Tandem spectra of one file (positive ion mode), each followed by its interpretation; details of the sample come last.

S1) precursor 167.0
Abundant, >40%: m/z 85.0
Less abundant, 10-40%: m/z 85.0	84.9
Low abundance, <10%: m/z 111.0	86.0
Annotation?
Reads as inorganic or metal-containing ion. (p = 0.65). RT 2.3 min.

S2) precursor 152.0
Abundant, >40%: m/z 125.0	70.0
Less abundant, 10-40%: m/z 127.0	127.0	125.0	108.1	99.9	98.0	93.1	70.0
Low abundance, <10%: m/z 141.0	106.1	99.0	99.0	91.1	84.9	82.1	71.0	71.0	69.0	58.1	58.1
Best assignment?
Reads as inorganic or metal-containing ion. (p = 0.80). RT 9.4 min.

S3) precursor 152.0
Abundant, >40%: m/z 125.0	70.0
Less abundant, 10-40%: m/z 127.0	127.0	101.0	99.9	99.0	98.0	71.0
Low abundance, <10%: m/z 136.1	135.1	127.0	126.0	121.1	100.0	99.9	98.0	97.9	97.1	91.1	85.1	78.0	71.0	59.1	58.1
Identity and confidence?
Reads as inorganic or metal-containing ion. (p = 0.80). RT 10.8 min.

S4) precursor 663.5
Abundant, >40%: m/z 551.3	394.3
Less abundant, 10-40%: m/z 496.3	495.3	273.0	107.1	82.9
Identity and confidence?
[M+H]+ of C42H63O4P; best candidate, uncertain: Tris(2,4-di-tert-butylphenyl)phosphate, CC(C)(C)c1ccc(OP(=O)(Oc2ccc(C(C)(C)C)cc2C(C)(C)C)Oc2ccc(C(C)(C)C)cc2C(C)(C)C)c(C(C)(C)C)c1. RT 14.3 min.

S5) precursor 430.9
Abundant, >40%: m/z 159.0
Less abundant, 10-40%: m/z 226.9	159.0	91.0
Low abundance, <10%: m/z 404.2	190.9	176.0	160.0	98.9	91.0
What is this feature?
Reads as inorganic or metal-containing ion. (p = 0.80). RT 16.5 min.

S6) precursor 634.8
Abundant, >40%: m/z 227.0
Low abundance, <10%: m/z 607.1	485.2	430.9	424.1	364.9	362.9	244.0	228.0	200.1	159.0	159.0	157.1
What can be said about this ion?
Reads as inorganic or metal-containing ion. (p = 0.80). RT 16.5 min.

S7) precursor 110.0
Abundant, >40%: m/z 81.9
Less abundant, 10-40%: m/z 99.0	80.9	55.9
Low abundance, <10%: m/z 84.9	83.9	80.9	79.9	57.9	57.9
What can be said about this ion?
Reads as inorganic or metal-containing ion. (p = 0.65). RT 16.6 min.

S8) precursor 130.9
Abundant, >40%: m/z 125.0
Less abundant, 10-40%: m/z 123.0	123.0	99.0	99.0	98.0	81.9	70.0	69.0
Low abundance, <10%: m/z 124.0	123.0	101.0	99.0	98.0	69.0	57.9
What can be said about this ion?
Reads as inorganic or metal-containing ion. (p = 0.80). RT 16.7 min.

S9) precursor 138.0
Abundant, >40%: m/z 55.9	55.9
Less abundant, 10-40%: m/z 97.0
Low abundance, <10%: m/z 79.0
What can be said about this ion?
Reads as inorganic or metal-containing ion. (p = 0.65). RT 16.9 min.

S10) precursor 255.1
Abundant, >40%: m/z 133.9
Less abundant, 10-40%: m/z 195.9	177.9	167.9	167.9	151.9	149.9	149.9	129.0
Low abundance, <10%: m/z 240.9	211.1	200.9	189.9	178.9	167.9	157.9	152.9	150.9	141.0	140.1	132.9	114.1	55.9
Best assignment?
Reads as inorganic or metal-containing ion. (p = 0.65). RT 17.3 min.

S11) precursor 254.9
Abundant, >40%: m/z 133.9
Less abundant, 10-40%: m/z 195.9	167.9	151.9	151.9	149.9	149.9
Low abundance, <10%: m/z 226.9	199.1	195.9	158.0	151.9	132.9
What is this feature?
Reads as inorganic or metal-containing ion. (p = 0.65). RT 17.3 min.

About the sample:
Source given for the study: cover crops
Preparation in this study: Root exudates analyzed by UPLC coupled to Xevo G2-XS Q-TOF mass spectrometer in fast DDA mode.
Sample metadata: material: root exudate
Study: CoverCrop RootExudates LCMS/MS DDA
